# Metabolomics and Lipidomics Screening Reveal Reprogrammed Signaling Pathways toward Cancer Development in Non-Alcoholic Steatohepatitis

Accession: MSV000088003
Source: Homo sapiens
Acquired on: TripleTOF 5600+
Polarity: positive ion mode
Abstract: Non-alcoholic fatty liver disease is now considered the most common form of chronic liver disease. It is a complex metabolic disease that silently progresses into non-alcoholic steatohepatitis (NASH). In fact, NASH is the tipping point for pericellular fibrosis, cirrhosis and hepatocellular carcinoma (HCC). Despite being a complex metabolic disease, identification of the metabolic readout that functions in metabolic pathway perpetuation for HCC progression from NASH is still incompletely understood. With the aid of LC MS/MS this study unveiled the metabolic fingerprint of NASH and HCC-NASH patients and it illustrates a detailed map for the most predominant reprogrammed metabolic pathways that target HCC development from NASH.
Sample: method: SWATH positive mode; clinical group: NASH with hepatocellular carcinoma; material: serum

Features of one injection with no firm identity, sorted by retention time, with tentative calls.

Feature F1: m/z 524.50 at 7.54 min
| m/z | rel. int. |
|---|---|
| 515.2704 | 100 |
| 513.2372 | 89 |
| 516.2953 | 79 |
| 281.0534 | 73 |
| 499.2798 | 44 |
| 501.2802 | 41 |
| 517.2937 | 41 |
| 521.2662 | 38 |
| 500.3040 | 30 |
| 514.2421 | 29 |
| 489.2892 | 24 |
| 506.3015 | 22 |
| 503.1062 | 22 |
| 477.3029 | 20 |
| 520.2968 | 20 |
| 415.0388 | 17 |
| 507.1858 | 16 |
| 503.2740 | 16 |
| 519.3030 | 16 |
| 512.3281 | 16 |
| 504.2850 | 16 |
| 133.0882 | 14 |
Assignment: Likely siloxane background ion. A better scan would help confirm this. Confidence 0.93.

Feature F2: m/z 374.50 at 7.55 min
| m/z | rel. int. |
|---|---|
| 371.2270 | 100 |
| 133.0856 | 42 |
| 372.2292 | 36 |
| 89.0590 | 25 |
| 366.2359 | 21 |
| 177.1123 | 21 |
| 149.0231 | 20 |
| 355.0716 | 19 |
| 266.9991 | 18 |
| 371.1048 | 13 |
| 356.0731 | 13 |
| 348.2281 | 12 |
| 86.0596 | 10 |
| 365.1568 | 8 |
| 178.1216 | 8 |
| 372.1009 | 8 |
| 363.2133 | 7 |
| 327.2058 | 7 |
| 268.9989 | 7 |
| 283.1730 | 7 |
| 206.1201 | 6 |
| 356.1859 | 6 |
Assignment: Likely siloxane background ion. A better scan would help confirm this. Confidence 0.93.

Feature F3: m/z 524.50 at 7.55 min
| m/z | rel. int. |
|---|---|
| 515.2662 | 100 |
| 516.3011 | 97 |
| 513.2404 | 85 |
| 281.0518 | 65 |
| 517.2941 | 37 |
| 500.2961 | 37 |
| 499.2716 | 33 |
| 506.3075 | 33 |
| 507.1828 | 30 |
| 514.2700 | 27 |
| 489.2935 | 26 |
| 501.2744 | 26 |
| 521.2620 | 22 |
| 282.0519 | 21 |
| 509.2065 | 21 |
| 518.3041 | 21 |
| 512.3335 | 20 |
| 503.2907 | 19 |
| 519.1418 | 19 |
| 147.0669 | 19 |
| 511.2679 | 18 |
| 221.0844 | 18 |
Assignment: Likely siloxane background ion. A better scan would help confirm this. Confidence 0.93.

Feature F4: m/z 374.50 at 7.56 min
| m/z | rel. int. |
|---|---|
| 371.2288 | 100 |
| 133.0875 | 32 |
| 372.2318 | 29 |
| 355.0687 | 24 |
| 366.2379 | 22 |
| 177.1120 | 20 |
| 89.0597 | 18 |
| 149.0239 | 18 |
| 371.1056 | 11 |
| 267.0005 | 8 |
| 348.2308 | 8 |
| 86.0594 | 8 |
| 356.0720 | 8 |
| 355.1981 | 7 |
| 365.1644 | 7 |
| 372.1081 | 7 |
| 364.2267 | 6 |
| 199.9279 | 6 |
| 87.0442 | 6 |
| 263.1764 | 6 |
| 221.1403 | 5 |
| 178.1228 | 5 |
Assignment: Likely siloxane background ion. A better scan would help confirm this. Confidence 0.93.

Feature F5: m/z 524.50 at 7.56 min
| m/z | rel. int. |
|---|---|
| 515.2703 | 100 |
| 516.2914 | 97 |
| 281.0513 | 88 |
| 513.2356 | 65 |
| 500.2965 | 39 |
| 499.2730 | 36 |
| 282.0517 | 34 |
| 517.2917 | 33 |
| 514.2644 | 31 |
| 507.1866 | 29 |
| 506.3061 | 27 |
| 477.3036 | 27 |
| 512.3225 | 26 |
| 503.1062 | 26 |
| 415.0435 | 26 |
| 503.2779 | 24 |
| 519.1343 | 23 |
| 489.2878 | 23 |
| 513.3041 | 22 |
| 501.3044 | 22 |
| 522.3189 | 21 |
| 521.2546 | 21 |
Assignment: Likely siloxane background ion. A better scan would help confirm this. Confidence 0.93.

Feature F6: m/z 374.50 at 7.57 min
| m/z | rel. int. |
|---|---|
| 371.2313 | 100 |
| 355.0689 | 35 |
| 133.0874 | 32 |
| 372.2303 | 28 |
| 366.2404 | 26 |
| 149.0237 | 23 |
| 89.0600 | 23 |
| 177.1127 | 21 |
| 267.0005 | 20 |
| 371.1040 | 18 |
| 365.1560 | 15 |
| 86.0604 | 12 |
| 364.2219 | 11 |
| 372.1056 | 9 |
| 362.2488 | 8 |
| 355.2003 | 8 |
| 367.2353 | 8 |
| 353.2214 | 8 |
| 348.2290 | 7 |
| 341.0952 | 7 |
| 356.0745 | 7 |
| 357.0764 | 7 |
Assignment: Likely siloxane background ion. A better scan would help confirm this. Confidence 0.93.

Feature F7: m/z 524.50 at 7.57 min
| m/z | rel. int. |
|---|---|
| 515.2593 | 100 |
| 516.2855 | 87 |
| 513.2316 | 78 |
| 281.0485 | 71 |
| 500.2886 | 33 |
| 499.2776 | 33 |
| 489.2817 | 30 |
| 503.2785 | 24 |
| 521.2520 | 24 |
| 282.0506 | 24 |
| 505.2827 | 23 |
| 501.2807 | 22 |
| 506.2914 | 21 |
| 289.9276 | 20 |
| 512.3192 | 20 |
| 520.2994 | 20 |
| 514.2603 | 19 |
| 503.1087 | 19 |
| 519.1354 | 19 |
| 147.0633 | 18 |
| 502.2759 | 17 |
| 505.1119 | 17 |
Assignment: Likely siloxane background ion. A better scan would help confirm this. Confidence 0.93.

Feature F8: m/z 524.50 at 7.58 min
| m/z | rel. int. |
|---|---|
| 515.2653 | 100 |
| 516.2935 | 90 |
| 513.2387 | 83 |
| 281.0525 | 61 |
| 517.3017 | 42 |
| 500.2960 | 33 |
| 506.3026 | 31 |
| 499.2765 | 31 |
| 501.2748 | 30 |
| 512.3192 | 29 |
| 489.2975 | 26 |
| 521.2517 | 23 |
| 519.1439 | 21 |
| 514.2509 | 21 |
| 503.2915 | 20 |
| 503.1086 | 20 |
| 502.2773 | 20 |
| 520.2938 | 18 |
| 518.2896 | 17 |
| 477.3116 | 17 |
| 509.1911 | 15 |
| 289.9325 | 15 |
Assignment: Likely siloxane background ion. A better scan would help confirm this. Confidence 0.93.

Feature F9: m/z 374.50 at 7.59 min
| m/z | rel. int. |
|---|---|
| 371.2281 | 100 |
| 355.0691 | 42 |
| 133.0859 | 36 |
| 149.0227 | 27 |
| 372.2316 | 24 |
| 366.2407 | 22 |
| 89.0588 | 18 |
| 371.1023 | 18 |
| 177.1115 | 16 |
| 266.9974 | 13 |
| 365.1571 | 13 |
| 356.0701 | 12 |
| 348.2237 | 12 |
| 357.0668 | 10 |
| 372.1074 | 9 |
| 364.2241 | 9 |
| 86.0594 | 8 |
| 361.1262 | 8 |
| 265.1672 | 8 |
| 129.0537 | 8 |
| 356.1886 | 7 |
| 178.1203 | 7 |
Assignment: Likely siloxane background ion. A better scan would help confirm this. Confidence 0.93.

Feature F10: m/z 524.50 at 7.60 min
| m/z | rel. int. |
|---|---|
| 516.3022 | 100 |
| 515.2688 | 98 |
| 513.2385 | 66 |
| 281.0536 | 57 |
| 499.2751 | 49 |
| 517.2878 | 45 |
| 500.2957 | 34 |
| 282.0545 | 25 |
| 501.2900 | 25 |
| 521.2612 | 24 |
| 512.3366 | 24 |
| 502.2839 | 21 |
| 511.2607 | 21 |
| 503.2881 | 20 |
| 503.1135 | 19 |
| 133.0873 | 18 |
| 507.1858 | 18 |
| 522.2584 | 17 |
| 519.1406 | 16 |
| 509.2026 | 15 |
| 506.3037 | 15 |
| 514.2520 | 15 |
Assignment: Likely siloxane background ion. A better scan would help confirm this. Confidence 0.93.

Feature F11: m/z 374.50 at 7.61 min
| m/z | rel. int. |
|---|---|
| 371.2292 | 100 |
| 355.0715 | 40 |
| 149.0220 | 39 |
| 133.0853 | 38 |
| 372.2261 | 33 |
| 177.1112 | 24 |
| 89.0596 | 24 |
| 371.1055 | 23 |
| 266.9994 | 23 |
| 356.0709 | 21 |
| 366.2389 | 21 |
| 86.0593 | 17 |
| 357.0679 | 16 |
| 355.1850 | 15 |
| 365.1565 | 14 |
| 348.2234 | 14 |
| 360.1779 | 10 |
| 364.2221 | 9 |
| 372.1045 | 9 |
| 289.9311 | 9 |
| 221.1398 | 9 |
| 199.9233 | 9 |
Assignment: Likely siloxane background ion. A better scan would help confirm this. Confidence 0.93.

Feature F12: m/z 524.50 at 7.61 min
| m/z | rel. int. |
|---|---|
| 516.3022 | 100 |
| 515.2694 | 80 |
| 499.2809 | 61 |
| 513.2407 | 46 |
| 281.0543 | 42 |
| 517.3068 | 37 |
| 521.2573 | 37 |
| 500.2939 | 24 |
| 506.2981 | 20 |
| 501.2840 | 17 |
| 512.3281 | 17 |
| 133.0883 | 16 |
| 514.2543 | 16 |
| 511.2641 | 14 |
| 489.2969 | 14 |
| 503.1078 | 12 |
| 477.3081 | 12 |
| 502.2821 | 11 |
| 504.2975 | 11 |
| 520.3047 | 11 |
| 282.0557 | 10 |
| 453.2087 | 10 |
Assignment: Likely siloxane background ion. A better scan would help confirm this. Confidence 0.93.

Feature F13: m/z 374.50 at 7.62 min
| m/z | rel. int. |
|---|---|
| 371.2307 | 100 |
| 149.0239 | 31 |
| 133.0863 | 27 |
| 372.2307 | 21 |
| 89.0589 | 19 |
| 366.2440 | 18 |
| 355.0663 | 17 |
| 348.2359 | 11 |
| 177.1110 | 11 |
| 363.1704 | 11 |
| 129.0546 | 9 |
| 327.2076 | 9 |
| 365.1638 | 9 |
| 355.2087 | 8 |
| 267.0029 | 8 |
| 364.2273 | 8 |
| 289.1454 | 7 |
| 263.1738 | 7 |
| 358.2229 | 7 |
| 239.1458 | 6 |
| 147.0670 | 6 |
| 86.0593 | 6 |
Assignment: Likely siloxane background ion. A better scan would help confirm this. Confidence 0.93.

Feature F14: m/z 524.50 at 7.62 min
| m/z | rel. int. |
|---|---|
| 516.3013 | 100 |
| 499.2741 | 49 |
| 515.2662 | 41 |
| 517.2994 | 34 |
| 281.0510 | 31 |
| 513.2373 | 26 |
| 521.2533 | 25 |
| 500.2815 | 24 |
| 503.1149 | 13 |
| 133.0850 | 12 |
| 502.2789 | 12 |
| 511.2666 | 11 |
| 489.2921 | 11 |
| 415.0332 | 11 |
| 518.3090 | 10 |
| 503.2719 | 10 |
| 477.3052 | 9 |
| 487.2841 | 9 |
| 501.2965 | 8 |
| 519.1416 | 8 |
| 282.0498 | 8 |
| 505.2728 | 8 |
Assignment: Likely siloxane background ion. A better scan would help confirm this. Confidence 0.93.

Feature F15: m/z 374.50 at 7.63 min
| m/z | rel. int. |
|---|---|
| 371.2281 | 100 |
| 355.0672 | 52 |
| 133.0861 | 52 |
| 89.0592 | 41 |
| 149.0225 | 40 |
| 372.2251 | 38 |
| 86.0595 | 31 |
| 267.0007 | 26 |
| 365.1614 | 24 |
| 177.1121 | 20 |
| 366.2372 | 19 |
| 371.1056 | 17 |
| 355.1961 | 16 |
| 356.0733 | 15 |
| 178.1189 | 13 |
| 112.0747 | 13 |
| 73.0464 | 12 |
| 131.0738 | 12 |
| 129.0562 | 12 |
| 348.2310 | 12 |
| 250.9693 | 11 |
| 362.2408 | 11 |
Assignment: Likely siloxane background ion. A better scan would help confirm this. Confidence 0.93.
